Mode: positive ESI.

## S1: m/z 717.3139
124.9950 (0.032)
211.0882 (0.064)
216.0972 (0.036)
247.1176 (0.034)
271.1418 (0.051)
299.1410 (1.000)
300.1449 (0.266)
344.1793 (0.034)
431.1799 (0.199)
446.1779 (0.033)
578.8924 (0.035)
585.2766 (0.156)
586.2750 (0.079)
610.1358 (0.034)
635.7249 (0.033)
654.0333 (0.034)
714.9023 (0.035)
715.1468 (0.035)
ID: Best ion formula, uncertain: C38H45N4O10+. This scan alone may not settle the call. RT 5.0 min.
Assigned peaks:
  586.2750 C30H40N3O9+
  431.1799 C22H27N2O7+
  299.1410 C20H17N3+•
Candidates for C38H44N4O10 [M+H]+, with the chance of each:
  C=CC1=C(C)C(=Cc2[nH]c(Cc3[nH]c(C=C4NC(=O)C(C)=C4C=C)c(C)c3CCC(=O)O)c(CCC(=O)OC3OCC(O)C(O)C3O)c2C)NC1=O, p=0.25
  not listed, p=0.75

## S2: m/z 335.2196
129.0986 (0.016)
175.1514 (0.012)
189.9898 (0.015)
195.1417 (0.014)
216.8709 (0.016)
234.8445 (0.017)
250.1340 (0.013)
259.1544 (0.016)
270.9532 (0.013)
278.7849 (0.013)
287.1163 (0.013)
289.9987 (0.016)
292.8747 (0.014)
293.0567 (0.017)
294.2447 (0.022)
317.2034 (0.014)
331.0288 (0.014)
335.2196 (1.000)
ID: Best ion formula, uncertain: C18H32NaO4+. This scan alone may not settle the call. RT 5.1 min.

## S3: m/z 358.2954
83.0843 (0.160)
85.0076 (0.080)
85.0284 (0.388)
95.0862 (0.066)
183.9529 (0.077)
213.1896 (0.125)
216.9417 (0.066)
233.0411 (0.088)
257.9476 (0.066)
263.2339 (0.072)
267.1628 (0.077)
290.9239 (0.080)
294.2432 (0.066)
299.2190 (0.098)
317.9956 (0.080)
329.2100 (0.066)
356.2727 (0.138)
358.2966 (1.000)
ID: Low-mass fragments fit 85.0284 C4H5O2+. RT 5.1 min.

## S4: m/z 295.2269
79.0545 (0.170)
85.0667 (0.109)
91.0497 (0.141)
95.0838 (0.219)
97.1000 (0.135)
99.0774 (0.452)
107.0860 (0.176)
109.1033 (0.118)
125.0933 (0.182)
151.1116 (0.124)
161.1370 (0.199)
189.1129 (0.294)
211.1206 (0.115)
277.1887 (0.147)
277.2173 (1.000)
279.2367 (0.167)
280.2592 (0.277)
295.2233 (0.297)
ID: Ion formula C18H31O3+; adduct and structure open. Some main peaks are unassigned, so the spectrum may be mixed. RT 5.1 min.

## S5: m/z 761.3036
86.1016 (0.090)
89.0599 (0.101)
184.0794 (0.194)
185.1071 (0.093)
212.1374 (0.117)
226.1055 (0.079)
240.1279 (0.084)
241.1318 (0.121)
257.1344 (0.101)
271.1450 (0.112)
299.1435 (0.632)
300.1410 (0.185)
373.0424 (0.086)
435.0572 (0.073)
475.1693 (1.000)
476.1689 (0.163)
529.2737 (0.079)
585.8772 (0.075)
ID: Likely formula C39H44N4O12 ([M+H]+, ion C39H45N4O12+). Class: Tetrapyrroles and derivatives. RT 5.0 min.
Assigned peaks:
  476.1689 C27H26NO7+
  475.1693 C23H27N2O9+
  299.1435 C10H23N2O8+
  257.1344 C8H21N2O7+
  185.1071 C12H13N2+
  89.0599 C4H9O2+
Candidates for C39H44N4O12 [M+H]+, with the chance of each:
  Bilirubin glucuronide, C=CC1=C(C)C(=Cc2[nH]c(Cc3[nH]c(C=C4NC(=O)C(C)=C4C=C)c(C)c3CCC(=O)O)c(CCC(=O)OC3OC(C(=O)O)C(O)C(O)C3O)c2C)NC1=O, p=0.15
  mono(glucosyluronic acid)bilirubin, C=CC1=C(C)C(=Cc2[nH]c(Cc3[nH]c(C=C4NC(=O)C(C)=C4C=C)c(C)c3CCC(=O)OC3OC(C(=O)O)C(O)C(O)C3O)c(CCC(=O)O)c2C)NC1=O, p=0.10
  C=CC1=C(C)C(=CC2=NC(Cc3[nH]c(C=C4NC(=O)C(C)=C4C=C)c(C)c3CCC(=O)OC3OC(C(=O)O)C(O)C(O)C3O)C(CCC(=O)O)=C2C)NC1=O, p=0.06
  C=CC1=C(C)C(=Cc2[nH]c(Cc3[nH]c(C=C4NC(=O)C(C)=C4C=C)c(C)c3CCC(=O)O)c(CCC(=O)OC3C(O)OC(C(=O)O)C(O)C3O)c2C)NC1=O, p=0.05
  not listed, p=0.64

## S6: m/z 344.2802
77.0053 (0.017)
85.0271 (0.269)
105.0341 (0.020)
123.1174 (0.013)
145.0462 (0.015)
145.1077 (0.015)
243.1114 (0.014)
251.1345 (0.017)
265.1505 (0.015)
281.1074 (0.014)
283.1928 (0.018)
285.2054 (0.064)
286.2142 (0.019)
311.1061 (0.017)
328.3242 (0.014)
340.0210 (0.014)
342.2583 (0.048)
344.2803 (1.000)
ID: Ion formula C19H38NO4+; adduct and structure open. RT 4.9 min.

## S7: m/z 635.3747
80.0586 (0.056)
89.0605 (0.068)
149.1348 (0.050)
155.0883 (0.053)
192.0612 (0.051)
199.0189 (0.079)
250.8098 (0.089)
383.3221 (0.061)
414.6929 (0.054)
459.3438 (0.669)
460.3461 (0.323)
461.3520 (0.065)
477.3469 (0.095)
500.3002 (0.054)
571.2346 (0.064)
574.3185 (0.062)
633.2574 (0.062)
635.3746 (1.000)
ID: Best ion formula, uncertain: C33H56NaO10+. This scan alone may not settle the call. RT 4.8 min.
Assigned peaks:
  635.3746 C33H56NaO10+ (precursor)
  459.3438 C27H48NaO4+

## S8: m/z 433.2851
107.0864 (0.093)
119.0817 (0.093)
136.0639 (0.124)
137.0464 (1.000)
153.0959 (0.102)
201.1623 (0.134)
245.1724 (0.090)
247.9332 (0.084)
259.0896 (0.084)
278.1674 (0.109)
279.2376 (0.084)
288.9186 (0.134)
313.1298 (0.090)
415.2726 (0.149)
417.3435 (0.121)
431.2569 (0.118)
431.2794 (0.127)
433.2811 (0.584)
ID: Neutral losses: H2O to 415.2726. Low-mass fragments fit 119.0817 C4H11N2O2+. RT 4.8 min.

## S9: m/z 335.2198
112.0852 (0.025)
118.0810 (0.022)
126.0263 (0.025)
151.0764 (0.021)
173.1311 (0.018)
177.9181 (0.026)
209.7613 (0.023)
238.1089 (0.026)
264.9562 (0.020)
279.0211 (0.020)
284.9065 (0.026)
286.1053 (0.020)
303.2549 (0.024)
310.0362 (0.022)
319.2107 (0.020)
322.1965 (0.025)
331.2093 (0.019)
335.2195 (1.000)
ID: Best ion formula, uncertain: C18H32NaO4+. This scan alone may not settle the call. RT 5.1 min.

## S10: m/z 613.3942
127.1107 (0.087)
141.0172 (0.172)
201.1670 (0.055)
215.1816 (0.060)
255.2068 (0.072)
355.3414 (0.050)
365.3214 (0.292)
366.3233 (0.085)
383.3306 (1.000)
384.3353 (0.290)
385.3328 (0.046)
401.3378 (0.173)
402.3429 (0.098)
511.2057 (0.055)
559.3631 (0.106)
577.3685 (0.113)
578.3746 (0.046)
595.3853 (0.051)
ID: Best ion formula, uncertain: C33H57O10+. This scan alone may not settle the call. RT 4.8 min.
Assigned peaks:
  559.3631 C33H51O7+ (3 H2O lost)
  383.3306 C27H43O+
  141.0172 C6H5O4+
  127.1107 C8H15O+
Candidates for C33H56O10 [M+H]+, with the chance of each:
  cholestane-3,7,12,25-tetrol-3-glucuronide, CC(CCCC(C)(C)O)C1CCC2C3C(O)CC4CC(OC5OC(C(=O)O)C(O)C(O)C5O)CCC4(C)C3CC(O)C12C, p=0.12
  not listed, p=0.88

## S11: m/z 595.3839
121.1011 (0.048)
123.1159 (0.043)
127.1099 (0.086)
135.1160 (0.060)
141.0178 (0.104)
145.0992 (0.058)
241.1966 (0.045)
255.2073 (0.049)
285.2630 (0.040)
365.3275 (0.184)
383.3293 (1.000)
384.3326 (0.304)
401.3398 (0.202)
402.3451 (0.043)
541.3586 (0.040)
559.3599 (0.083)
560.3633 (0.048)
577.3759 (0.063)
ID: Likely formula C33H54O9 ([M+H]+, ion C33H55O9+). RT 4.8 min.
Assigned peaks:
  559.3599 C33H51O7+ (2 H2O lost)
  401.3398 C27H45O2+
  383.3293 C27H43O+
  141.0178 C6H5O4+
  135.1160 C10H15+
  123.1159 C9H15+
  121.1011 C9H13+

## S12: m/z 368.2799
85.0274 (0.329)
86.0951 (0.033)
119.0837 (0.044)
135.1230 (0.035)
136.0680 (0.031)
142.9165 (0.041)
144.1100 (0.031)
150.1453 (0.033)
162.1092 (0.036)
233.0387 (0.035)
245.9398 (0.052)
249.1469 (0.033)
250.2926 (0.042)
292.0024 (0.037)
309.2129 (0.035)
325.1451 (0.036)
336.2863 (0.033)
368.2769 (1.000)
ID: Ion formula C21H38NO4+; adduct and structure open. RT 4.9 min.

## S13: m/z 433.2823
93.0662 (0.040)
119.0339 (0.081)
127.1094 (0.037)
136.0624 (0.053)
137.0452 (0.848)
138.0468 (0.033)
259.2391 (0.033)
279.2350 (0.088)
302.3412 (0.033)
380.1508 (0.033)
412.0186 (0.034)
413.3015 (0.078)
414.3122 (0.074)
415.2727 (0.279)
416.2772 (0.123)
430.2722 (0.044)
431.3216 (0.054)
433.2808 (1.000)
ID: Low-mass fragments fit 137.0452 C5H5N4O+, 119.0339 C4H7O4+. RT 4.8 min.

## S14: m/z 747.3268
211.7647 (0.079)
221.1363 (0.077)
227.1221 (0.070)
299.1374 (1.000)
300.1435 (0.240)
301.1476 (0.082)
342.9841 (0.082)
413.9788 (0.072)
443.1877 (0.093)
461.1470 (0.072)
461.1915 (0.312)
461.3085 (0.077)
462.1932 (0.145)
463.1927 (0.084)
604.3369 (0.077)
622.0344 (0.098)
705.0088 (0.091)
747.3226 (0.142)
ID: Best ion formula, uncertain: C39H47N4O11+. This scan alone may not settle the call. RT 4.8 min.
Assigned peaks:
  747.3226 C39H47N4O11+ (precursor)
  461.1915 C23H29N2O8+
  299.1374 C17H19N2O3+
Candidates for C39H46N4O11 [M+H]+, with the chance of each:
  C=CC1=C(C)C(=Cc2[nH]c(Cc3[nH]c(C=C4NC(=O)C(C)=C4C=C)c(C)c3CCC(=O)OCC3OC(O)C(O)C(O)C3O)c(CCC(=O)O)c2C)NC1=O, p=0.25
  C=CC1=C(C)C(=Cc2[nH]c(Cc3[nH]c(C=C4NC(=O)C(C)=C4C=C)c(C)c3CCC(=O)O)c(CCC(=O)OC3OC(CO)C(O)C(O)C3O)c2C)NC1=O, p=0.13
  not listed, p=0.62

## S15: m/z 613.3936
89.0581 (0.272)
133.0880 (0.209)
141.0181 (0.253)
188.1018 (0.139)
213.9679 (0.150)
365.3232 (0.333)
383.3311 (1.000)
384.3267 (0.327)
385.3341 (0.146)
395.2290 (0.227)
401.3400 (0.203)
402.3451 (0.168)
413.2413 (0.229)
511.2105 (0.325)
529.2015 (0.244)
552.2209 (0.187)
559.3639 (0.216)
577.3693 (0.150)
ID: Ion formula C33H57O10+; adduct and structure open. This scan alone may not settle the call. RT 4.8 min.

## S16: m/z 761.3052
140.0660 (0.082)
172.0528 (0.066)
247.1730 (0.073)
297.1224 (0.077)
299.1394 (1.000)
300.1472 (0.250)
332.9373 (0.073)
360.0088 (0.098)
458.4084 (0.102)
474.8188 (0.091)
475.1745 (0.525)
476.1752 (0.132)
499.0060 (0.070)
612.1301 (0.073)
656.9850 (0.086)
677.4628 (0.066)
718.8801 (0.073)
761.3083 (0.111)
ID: Best ion formula, uncertain: C39H45N4O12+. This scan alone may not settle the call. RT 5.0 min.

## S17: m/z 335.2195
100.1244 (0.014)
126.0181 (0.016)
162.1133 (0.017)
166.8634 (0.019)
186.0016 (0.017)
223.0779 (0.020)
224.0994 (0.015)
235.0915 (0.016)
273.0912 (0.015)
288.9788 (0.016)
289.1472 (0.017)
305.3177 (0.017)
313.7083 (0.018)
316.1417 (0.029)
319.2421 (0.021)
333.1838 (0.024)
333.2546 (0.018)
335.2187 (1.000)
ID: Best ion formula, uncertain: C18H32NaO4+. This scan alone may not settle the call. RT 5.1 min.

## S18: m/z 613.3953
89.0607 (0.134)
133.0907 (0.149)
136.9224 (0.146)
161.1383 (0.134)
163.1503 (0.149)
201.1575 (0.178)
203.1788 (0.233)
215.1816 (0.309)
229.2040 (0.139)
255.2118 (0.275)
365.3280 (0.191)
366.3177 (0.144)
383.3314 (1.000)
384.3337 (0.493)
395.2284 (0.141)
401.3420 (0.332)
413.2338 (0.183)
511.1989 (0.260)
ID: Likely formula C33H56O10 ([M+H]+, ion C33H57O10+). RT 4.8 min.

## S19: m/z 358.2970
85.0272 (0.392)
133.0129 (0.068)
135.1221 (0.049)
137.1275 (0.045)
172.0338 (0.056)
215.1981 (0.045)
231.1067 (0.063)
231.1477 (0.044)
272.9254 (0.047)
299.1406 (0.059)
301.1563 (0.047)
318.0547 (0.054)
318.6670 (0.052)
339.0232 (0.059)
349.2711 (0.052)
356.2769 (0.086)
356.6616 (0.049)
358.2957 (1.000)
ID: Best ion formula, uncertain: C20H40NO4+. This scan alone may not settle the call. RT 5.1 min.

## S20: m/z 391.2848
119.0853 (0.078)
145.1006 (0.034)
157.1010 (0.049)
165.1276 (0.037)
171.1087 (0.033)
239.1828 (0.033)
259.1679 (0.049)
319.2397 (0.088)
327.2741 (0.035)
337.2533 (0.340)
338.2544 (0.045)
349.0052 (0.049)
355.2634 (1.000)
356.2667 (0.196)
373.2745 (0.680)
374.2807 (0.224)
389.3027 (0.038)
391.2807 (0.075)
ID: Ion formula C24H39O4+; adduct and structure open. RT 4.9 min.

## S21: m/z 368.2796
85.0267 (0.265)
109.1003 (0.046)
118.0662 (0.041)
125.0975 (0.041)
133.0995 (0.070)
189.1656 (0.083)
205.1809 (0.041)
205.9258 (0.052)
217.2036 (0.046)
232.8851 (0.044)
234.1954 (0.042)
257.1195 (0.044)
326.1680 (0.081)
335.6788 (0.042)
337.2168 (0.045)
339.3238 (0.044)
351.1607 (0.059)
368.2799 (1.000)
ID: Best ion formula, uncertain: C21H38NO4+. RT 4.9 min.

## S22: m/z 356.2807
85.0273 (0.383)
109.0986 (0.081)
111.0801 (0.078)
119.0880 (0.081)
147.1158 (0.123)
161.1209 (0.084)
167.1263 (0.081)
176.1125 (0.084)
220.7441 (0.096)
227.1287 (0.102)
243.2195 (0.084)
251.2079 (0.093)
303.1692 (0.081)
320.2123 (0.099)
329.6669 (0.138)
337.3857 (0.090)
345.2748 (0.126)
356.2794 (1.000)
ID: Best ion formula, uncertain: C20H38NO4+. This scan alone may not settle the call. RT 4.9 min.

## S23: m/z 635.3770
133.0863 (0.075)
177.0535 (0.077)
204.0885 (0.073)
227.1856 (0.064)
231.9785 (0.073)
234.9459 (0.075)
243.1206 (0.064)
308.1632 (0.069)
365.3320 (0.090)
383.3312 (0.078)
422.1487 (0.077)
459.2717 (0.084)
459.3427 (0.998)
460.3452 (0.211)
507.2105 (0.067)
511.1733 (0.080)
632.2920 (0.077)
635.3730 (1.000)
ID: Likely formula C33H56O10 ([M+Na]+, ion C33H56NaO10+). RT 4.8 min.
Assigned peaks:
  635.3730 C33H56NaO10+ (precursor)
  459.3427 C27H48NaO4+
  459.2717 C25H40NaO6+
  243.1206 C10H20NaO5+
  177.0535 C10H9O3+
  133.0863 C6H13O3+

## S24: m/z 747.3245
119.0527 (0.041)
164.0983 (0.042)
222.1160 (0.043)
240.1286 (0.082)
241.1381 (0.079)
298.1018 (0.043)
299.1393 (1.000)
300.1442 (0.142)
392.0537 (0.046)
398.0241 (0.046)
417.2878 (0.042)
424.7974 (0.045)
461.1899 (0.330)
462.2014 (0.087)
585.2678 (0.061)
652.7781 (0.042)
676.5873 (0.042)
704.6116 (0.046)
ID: Best ion formula, uncertain: C39H47N4O11+. RT 4.9 min.

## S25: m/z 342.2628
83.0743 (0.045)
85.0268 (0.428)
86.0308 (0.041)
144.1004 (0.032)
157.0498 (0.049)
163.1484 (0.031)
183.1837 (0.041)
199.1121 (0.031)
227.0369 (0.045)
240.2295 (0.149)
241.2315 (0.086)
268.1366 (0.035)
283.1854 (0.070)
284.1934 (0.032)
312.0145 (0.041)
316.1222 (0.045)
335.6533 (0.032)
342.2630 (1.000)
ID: Ion formula C19H36NO4+; adduct and structure open. This scan alone may not settle the call. RT 4.6 min.

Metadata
Organism or sample type: Homo sapiens
Instrument: impact
Run details: material: feces; extract: ethanol-water (9:1); method: C18 reverse phase, ESI positive, Maxis Impact HD; time: day 6; clinical group: healthy
Study: Malawi Legume Study
Accession: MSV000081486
